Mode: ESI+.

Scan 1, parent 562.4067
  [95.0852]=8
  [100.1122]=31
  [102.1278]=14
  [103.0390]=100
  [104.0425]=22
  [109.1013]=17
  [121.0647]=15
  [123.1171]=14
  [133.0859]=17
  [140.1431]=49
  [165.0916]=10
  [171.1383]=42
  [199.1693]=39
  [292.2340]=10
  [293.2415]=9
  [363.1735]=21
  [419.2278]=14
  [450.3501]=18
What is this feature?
By mass alone: 140.1431 C9H18N+, 123.1171 C9H15+, 109.1013 C8H13+, 103.0390 C4H7O3+, 102.1278 C6H16N+, 100.1122 C6H14N+, 95.0852 C7H11+. Observed at 1188 s.

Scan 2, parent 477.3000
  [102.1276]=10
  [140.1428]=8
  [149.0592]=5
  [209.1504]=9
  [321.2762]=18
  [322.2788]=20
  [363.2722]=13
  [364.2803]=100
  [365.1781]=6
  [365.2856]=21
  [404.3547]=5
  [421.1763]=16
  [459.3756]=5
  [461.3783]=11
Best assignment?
By mass alone: 140.1428 C9H18N+, 102.1276 C6H16N+. Observed at 1201 s.

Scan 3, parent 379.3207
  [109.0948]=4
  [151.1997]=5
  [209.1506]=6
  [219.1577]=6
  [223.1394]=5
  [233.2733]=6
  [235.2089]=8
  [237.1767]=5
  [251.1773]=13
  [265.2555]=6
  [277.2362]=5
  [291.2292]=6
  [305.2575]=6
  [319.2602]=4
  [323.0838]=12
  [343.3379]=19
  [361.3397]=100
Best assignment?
The ion is C24H43O3+. A better scan would help confirm this. Some main peaks are unassigned, so the spectrum may be mixed. Observed at 1204 s.

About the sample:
Species: Homo sapiens
Instrument: LTQ Orbitrap Velos
Preparation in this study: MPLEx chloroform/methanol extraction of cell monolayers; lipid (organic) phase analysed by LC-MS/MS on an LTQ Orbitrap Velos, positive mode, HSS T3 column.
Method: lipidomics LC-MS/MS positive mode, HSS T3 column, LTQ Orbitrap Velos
Time: 0 h
Material: primary human airway epithelial cells
Treatment: mock infection
Project: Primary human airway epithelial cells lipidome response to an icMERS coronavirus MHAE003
